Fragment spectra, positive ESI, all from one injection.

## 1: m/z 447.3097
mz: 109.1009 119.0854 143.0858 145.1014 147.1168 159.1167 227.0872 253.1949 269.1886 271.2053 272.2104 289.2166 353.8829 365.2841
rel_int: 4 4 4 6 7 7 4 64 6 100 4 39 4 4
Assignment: Likely formula C27H42O5 ([M+H]+, ion C27H43O5+). Class: Steroids and steroid derivatives. Confidence 0.85. RT = 4.9 min.
Fragment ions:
- 109.1009 = C8H13+
- 145.1014 = C11H13+
- 147.1168 = C11H15+
- 159.1167 = C12H15+
- 253.1949 = C19H25+
- 271.2053 = C19H27O+
- 289.2166 = C19H29O2+

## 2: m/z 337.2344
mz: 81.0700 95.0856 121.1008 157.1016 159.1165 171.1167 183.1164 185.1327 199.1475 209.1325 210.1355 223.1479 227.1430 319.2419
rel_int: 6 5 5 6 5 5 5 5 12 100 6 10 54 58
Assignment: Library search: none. No confident formula. Small ions: 81.0700 C6H9+. RT = 5.0 min

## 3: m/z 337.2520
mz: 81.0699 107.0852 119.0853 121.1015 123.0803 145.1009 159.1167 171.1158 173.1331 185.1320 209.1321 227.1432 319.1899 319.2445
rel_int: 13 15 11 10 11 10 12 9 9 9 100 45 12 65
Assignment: Ion formula probably C24H33O+. Possibly formed in the source. Confidence 0.80. RT = 5.0 min.
Fragment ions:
- 81.0699 = C6H9+
- 107.0852 = C8H11+
- 119.0853 = C9H11+
- 121.1015 = C9H13+
- 123.0803 = C8H11O+
- 145.1009 = C11H13+
- 159.1167 = C12H15+
- 171.1158 = C13H15+
- 173.1331 = C13H17+
- 185.1320 = C14H17+
- 209.1321 = C16H17+
- 227.1432 = C16H19O+

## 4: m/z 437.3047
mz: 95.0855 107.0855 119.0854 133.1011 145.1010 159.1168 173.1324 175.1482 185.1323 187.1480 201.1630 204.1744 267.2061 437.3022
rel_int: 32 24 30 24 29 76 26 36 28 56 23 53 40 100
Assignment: Ion formula probably C29H41O3+. Another ion of the same compound would help confirm this. Confidence 0.83. RT = 4.9 min.
Fragment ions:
- 95.0855 = C7H11+
- 107.0855 = C8H11+
- 119.0854 = C9H11+
- 133.1011 = C10H13+
- 145.1010 = C11H13+
- 159.1168 = C12H15+
- 173.1324 = C13H17+
- 175.1482 = C13H19+
- 185.1323 = C14H17+
- 187.1480 = C14H19+
- 201.1630 = C15H21+
- 437.3022 = precursor

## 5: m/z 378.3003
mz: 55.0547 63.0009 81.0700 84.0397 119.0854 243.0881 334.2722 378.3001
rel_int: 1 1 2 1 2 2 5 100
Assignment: The ion is C23H40NO3+. RT = 4.9 min

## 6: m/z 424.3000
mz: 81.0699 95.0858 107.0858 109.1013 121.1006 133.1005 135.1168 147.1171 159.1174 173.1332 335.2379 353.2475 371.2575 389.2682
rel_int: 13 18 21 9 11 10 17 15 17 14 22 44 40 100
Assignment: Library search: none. No confident formula. Small ions: 159.1174 C12H15+, 147.1171 C11H15+, 135.1168 C10H15+, 133.1005 C10H13+, 121.1006 C9H13+, 109.1013 C8H13+, 107.0858 C8H11+, 95.0858 C7H11+, 81.0699 C6H9+. RT = 4.9 min

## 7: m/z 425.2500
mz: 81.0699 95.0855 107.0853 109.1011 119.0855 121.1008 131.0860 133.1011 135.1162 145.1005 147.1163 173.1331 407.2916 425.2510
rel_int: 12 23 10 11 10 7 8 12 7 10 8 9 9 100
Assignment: Ion formula probably C21H38NaO7+. Another ion of the same compound would help confirm this. Confidence 0.76. RT = 4.8 min.
Fragment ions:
- 81.0699 = C6H9+
- 95.0855 = C7H11+
- 107.0853 = C8H11+
- 109.1011 = C8H13+
- 119.0855 = C9H11+
- 121.1008 = C9H13+
- 131.0860 = C10H11+
- 133.1011 = C10H13+
- 135.1162 = C10H15+
- 145.1005 = C11H13+
- 147.1163 = C11H15+
- 173.1331 = C13H17+
- 425.2510 = precursor

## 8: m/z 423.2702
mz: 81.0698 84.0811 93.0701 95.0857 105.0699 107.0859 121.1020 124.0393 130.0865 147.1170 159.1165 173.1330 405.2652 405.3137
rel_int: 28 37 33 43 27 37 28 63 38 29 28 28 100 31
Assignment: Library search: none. No confident formula. Small ions: 173.1330 C13H17+, 159.1165 C12H15+, 147.1170 C11H15+, 130.0865 C6H12NO2+, 124.0393 C6H6NO2+, 107.0859 C8H11+, 105.0699 C8H9+, 95.0857 C7H11+, 93.0701 C7H9+, 84.0811 C5H10N+, 81.0698 C6H9+. Commonly read as 84.0811 (lysine or pipecolate immonium), though other structures fit. RT = 4.9 min

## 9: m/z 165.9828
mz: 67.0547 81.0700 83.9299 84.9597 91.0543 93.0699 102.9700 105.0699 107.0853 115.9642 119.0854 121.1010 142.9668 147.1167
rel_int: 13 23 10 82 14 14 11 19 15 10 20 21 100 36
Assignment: Likely inorganic or metal-containing ion. This scan alone may not settle the call. Confidence 0.78. RT = 5.0 min

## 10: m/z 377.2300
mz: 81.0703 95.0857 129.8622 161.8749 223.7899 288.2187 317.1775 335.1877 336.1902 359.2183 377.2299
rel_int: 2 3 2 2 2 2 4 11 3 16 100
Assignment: Ion formula probably C20H34NaO5+. RT = 4.8 min

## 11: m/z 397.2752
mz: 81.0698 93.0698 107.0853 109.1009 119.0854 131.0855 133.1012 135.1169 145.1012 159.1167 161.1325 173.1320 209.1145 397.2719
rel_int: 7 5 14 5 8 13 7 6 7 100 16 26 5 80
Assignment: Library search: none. Formula candidates: C23H41O3S+, score 0.09. Small ions: 173.1320 C13H17+, 161.1325 C12H17+, 159.1167 C12H15+, 145.1012 C11H13+, 135.1169 C10H15+, 133.1012 C10H13+, 131.0855 C10H11+, 119.0854 C9H11+, 109.1009 C8H13+, 107.0853 C8H11+, 93.0698 C7H9+, 81.0698 C6H9+. RT = 4.8 min

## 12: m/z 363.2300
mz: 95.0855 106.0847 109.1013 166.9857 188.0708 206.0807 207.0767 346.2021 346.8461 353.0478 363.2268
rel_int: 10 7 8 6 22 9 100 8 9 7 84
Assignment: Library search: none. No confident formula. Small ions: 109.1013 C8H13+, 95.0855 C7H11+. RT = 4.8 min

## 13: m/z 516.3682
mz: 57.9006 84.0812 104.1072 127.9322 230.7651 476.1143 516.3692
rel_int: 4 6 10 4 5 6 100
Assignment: Ion formula probably C31H50NO5+. This scan alone may not settle the call. RT = 4.7 min

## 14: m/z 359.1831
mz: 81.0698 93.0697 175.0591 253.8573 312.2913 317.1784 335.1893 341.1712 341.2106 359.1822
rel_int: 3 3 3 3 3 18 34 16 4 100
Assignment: Ion formula probably C19H28NaO5+. RT = 4.9 min

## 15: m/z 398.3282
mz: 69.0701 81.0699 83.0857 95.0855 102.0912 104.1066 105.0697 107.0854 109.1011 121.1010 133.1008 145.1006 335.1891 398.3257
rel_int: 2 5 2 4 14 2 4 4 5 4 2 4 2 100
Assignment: Ion formula probably C23H44NO4+. Confidence 0.79. RT = 5.0 min.
Fragment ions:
- 69.0701 = C5H9+
- 81.0699 = C6H9+
- 83.0857 = C6H11+
- 95.0855 = C7H11+
- 102.0912 = C5H12NO+
- 104.1066 = C5H14NO+
- 105.0697 = C8H9+
- 107.0854 = C8H11+
- 109.1011 = C8H13+
- 121.1010 = C9H13+
- 133.1008 = C10H13+
- 145.1006 = C11H13+
- 398.3257 = precursor

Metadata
Organism or sample type: Mus musculus
MS platform: Q Exactive
Study design: Fecal metabolomics of male C57BL/6N mice in a sleep deprivation and social defeat stress study, sampled at four time points (surgery, pre-sleep deprivation, post-stress, necropsy). Mice received either MV or BBS treatment, and control groups include ad libitum sleep and home cage animals.
Sleep: sleep deprivation
Extract: methanol-water (1:1)
Time: necropsy
Method: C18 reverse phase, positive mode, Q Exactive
Material: stool
Strain: C57BL/6N
Treatment: BBS (control)
Latitude and longitude as deposited: 42.06 N, 87.67 W
Dataset: ONR Primary - Stool
MassIVE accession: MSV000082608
